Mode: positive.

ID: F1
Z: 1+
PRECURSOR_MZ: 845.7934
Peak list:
81.0702=28 (C6H9+), 83.0859=73 (C6H11+),
85.1015=36 (C6H13+), 95.0857=32 (C7H11+),
97.1014=86 (C7H13+), 99.1171=6 (C7H15+),
109.1012=23 (C8H13+), 111.1168=50 (C8H15+),
121.1013=11 (C9H13+), 123.1169=15 (C9H15+),
125.1322=17 (C9H17+), 135.1167=13 (C10H15+),
137.1324=8 (C10H17+), 149.1320=7 (C11H17+),
151.1481=6 (C11H19+), 163.1481=7 (C12H19+),
239.2362=7 (C16H31O+), 247.2421=9 (C18H31+),
257.2468=21 (C16H33O2+), 265.2523=18 (C18H33O+),
307.2982=10, 313.2719=4,
321.2785=8 (C21H37O2+), 563.5386=100 (C37H71O3+),
577.5182=41 (C37H69O4+), 589.5541=98 (C39H73O3+),
603.5328=8, 845.7848=33
Interpretation: Ion C55H105O5+, likely [M+H]+ of C55H104O5; structure open. Confidence 0.80. RT = 18.0 min Collision energy 25.

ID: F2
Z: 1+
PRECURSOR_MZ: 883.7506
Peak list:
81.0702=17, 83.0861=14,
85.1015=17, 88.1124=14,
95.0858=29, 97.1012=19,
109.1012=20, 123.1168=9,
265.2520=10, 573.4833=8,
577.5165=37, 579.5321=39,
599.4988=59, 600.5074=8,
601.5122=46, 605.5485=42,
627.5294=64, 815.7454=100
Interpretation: Best ion formula, uncertain: C55H104KO5+. This ion alone may not settle the call. RT = 18.0 min Collision energy 25.

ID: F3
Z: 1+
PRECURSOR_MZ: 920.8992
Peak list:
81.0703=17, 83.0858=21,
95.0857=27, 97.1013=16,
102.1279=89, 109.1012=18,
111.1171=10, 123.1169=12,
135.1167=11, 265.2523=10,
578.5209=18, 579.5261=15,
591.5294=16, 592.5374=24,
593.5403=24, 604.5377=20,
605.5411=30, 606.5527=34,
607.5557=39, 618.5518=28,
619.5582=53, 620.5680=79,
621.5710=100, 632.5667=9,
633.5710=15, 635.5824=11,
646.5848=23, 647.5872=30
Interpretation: Fragments with one fitting formula: 135.1167 C10H15+, 123.1169 C9H15+, 111.1171 C8H15+, 109.1012 C8H13+, 102.1279 C6H16N+, 97.1013 C7H13+, 95.0857 C7H11+, 83.0858 C6H11+, 81.0703 C6H9+. The spectrum may be mixed. RT = 18.0 min Collision energy 25.

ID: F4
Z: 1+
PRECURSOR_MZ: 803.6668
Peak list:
184.0727=2, 369.3500=1,
435.3221=33 (C28H44NaO2+), 803.6644=100 (precursor)
Interpretation: Likely the lipid CE 28:6 (C55H88O2, [M+Na]+). This ion alone may not settle the call. Confidence 0.75. RT = 18.0 min Collision energy 25.

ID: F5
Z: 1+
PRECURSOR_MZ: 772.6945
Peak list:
81.0703=3, 95.0857=5 (C7H11+),
109.1012=6 (C8H13+), 121.1011=4,
123.1168=3, 135.1166=9 (C10H15+),
147.1165=13 (C11H15+), 149.1325=5 (C11H17+),
161.1321=13 (C12H17+), 175.1478=7 (C13H19+),
184.0728=9, 189.1635=4 (C14H21+),
203.1791=4 (C15H23+), 215.1788=4 (C16H23+),
233.2262=4 (C17H29+), 243.2100=7 (C18H27+),
257.2263=3, 259.2415=5 (C19H31+),
287.2720=4, 369.3506=100 (C27H45+)
Interpretation: Likely the lipid CE 26:5 (C53H86O2, [M+NH4]+). Confidence 0.86. RT = 17.9 min Collision energy 25.

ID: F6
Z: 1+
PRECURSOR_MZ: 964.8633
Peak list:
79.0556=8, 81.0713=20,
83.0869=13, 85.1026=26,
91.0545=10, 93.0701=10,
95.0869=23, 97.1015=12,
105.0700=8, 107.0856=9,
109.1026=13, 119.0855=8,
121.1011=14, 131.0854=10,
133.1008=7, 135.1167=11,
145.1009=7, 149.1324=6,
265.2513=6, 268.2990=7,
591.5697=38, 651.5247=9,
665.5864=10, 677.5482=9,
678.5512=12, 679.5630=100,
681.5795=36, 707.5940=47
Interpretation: Fragments with one fitting formula: 149.1324 C11H17+, 145.1009 C11H13+, 135.1167 C10H15+, 133.1008 C10H13+, 131.0854 C10H11+, 121.1011 C9H13+, 119.0855 C9H11+, 107.0856 C8H11+, 105.0700 C8H9+, 97.1015 C7H13+, 93.0701 C7H9+, 91.0545 C7H7+. RT = 18.0 min Collision energy 25.

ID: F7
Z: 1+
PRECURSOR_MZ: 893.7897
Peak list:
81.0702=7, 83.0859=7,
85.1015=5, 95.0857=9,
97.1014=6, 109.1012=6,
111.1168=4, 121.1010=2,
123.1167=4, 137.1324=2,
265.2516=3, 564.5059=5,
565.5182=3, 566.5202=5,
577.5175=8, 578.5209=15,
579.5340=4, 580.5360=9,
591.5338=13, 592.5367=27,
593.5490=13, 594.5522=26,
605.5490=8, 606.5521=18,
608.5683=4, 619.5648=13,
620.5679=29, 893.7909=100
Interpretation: Composition C57H106NaO5+; not identified further. This ion alone may not settle the call. The spectrum may be mixed. RT = 18.0 min Collision energy 25.

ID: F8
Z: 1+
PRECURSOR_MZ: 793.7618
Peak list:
83.0859=5 (C6H11+), 85.1015=44 (C6H13+),
95.0857=5 (C7H11+), 99.1169=9 (C7H15+),
109.1013=4 (C8H13+), 113.1327=4 (C8H17+),
239.2366=6 (C16H31O+), 537.5226=100 (C35H69O3+),
551.5019=25 (C35H67O4+), 565.5552=3
Interpretation: Best ion formula, uncertain: C51H101O5+. RT = 18.0 min Collision energy 25.

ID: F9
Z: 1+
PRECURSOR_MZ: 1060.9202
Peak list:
79.0546=9 (C6H7+), 81.0702=33 (C6H9+),
83.0858=21 (C6H11+), 93.0701=13 (C7H9+),
95.0857=41 (C7H11+), 97.1014=20 (C7H13+),
107.0855=13 (C8H11+), 109.1012=23 (C8H13+),
111.1168=10 (C8H15+), 119.0852=10 (C9H11+),
121.1011=29 (C9H13+), 123.1167=11 (C9H15+),
131.0853=12 (C10H11+), 133.1007=9 (C10H13+),
135.1166=25 (C10H15+), 145.1009=9 (C11H13+),
149.1321=12 (C11H17+), 161.1323=9 (C12H17+),
265.2519=20 (C18H33O+), 339.2896=15 (C21H39O3+),
423.3623=14 (C30H47O+), 575.5010=13,
603.5330=78 (C39H71O4+), 631.5636=25,
685.6110=10 (C45H81O4+), 733.6111=16 (C49H81O4+),
761.6421=100 (C51H85O4+), 789.6739=9 (C53H89O4+)
Interpretation: Ion C69H122NO6+, likely [M+NH4]+ of C69H118O6; structure open. Confidence 0.85. RT = 18.0 min Collision energy 25.

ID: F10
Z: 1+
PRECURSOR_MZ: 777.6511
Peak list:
369.3531=1, 409.3066=30 (C26H42NaO2+),
777.6497=100 (precursor)
Interpretation: Likely the lipid CE 26:5 (C53H86O2, [M+Na]+). This ion alone may not settle the call. Confidence 0.80. RT = 18.0 min Collision energy 25.

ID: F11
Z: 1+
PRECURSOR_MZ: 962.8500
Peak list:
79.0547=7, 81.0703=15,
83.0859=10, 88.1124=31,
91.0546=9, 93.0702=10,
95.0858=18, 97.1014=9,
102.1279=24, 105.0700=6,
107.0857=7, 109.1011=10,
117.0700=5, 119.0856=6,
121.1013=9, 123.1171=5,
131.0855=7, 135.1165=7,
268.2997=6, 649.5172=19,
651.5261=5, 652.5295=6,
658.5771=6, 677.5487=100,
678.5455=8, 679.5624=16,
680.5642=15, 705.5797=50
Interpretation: Fragments with one fitting formula: 135.1165 C10H15+, 131.0855 C10H11+, 123.1171 C9H15+, 121.1013 C9H13+, 119.0856 C9H11+, 109.1011 C8H13+, 107.0857 C8H11+, 105.0700 C8H9+, 102.1279 C6H16N+, 97.1014 C7H13+, 95.0858 C7H11+, 93.0702 C7H9+, 91.0546 C7H7+, 88.1124 C5H14N+, 83.0859 C6H11+, 81.0703 C6H9+, 79.0547 C6H7+. RT = 17.9 min Collision energy 25.

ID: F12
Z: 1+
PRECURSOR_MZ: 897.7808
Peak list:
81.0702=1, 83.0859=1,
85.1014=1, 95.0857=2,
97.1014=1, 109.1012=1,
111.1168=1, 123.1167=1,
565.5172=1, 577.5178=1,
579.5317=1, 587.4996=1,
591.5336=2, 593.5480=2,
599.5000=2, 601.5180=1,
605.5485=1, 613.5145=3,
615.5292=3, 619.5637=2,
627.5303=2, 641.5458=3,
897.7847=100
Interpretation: Fragments with one fitting formula: 123.1167 C9H15+, 111.1168 C8H15+, 109.1012 C8H13+, 97.1014 C7H13+, 95.0857 C7H11+, 85.1014 C6H13+, 83.0859 C6H11+, 81.0702 C6H9+. RT = 18.0 min Collision energy 25.

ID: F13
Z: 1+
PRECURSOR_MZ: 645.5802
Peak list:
79.0545=1 (C6H7+), 81.0702=13 (C6H9+),
83.0859=13 (C6H11+), 85.1015=2 (C6H13+),
93.0701=3 (C7H9+), 95.0857=17 (C7H11+),
97.1014=13 (C7H13+), 107.0856=2 (C8H11+),
109.1012=11 (C8H13+), 111.1169=6 (C8H15+),
113.0961=1 (C7H13O+), 121.1010=7 (C9H13+),
123.1167=6 (C9H15+), 125.1326=1 (C9H17+),
127.1113=1 (C8H15O+), 135.1166=7 (C10H15+),
137.1320=3 (C10H17+), 149.1321=4 (C11H17+),
151.1479=2 (C11H19+), 163.1478=2 (C12H19+),
165.1634=1 (C12H21+), 247.2415=2 (C18H31+),
265.2520=4 (C18H33O+), 279.2670=2,
289.2885=1 (C21H37+), 293.2828=2,
307.2987=5 (C21H39O+), 645.5798=100 (precursor)
Interpretation: Best ion formula, uncertain: C42H77O4+. Confidence 0.88. RT = 17.9 min Collision energy 25.

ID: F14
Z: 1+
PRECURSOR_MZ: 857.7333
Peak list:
81.0703=29 (C6H9+), 83.0857=30 (C6H11+),
85.1014=58 (C6H13+), 95.0858=34 (C7H11+),
97.1012=32 (C7H13+), 109.1012=27 (C8H13+),
123.1172=14 (C9H15+), 135.1169=13 (C10H15+),
165.0898=25, 165.8315=11,
184.0732=27 (C9H12O4+•), 188.1152=10,
239.2368=18 (C16H31O+), 301.8069=12,
303.2669=14, 389.9191=10,
441.3725=13 (C30H49O2+), 523.5047=14,
537.5286=16, 551.5006=53,
573.4821=63, 579.5338=76 (C37H71O4+),
601.5158=100
Interpretation: Composition C53H102KO5+; not identified further. Class: Glycerolipids. This ion alone may not settle the call. Confidence 0.97. RT = 18.0 min Collision energy 25.

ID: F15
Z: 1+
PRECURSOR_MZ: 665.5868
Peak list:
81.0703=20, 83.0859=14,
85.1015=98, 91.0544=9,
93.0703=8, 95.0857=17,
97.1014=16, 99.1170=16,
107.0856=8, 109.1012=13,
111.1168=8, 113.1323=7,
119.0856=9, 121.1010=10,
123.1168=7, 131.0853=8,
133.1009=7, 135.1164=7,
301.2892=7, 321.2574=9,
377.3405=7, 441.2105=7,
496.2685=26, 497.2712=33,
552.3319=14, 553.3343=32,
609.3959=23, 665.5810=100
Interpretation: Fragments with one fitting formula: 135.1164 C10H15+, 133.1009 C10H13+, 131.0853 C10H11+, 123.1168 C9H15+, 121.1010 C9H13+, 119.0856 C9H11+, 113.1323 C8H17+, 111.1168 C8H15+, 109.1012 C8H13+, 107.0856 C8H11+, 99.1170 C7H15+, 97.1014 C7H13+, 95.0857 C7H11+, 93.0703 C7H9+, 91.0544 C7H7+, 85.1015 C6H13+, 83.0859 C6H11+, 81.0703 C6H9+. RT = 18.0 min Collision energy 25.

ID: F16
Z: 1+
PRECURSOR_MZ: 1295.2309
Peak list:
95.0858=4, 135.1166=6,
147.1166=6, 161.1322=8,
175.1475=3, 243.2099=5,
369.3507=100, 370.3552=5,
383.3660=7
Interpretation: Fragments with one fitting formula: 161.1322 C12H17+, 147.1166 C11H15+, 135.1166 C10H15+. RT = 18.0 min Collision energy 25.

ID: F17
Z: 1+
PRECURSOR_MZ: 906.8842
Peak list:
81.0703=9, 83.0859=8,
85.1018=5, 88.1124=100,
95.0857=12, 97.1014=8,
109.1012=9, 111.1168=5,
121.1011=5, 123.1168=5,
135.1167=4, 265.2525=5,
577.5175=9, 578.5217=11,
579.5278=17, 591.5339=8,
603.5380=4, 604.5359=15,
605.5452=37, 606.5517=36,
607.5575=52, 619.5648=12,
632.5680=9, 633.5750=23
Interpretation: Fragments with one fitting formula: 109.1012 C8H13+, 97.1014 C7H13+, 95.0857 C7H11+, 88.1124 C5H14N+, 83.0859 C6H11+, 81.0703 C6H9+. The spectrum may be mixed. RT = 18.0 min Collision energy 25.

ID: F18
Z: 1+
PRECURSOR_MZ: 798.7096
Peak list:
81.0702=4, 95.0857=5 (C7H11+),
109.1013=5 (C8H13+), 121.1011=4,
135.1165=10 (C10H15+), 147.1164=13 (C11H15+),
149.1319=6 (C11H17+), 161.1320=14 (C12H17+),
175.1477=7 (C13H19+), 189.1637=4 (C14H21+),
203.1790=4, 215.1786=4,
233.2260=4 (C17H29+), 243.2100=7 (C18H27+),
257.2262=4, 259.2410=4,
287.2723=4, 369.3505=100 (C27H45+)
Interpretation: Likely the lipid CE 28:6 (C55H88O2, [M+NH4]+). Confidence 0.80. RT = 18.0 min Collision energy 25.

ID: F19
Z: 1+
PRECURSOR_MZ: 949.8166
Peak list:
81.0703=1 (C6H9+), 83.0858=1 (C6H11+),
88.1123=1, 95.0858=1 (C7H11+),
97.1015=1 (C7H13+), 109.1014=1 (C8H13+),
121.1011=1 (C9H13+), 135.1165=1 (C10H15+),
265.2523=1 (C18H33O+), 603.5343=1,
611.4992=1 (C38H68NaO4+), 617.5486=1,
625.5149=2 (C39H70NaO4+), 631.5663=1 (C41H75O4+),
639.5312=3 (C40H72NaO4+), 645.5801=4,
653.5468=2 (C41H74NaO4+), 667.5624=6 (C42H76NaO4+),
681.5750=1, 949.8160=100 (precursor)
Interpretation: Best ion formula, uncertain: C60H110NaO6+. Confidence 0.61. RT = 17.9 min Collision energy 25.

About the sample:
Source: Homo sapiens
Mass spectrometer: ABI Sciex 6600 TripleTOF
Sample: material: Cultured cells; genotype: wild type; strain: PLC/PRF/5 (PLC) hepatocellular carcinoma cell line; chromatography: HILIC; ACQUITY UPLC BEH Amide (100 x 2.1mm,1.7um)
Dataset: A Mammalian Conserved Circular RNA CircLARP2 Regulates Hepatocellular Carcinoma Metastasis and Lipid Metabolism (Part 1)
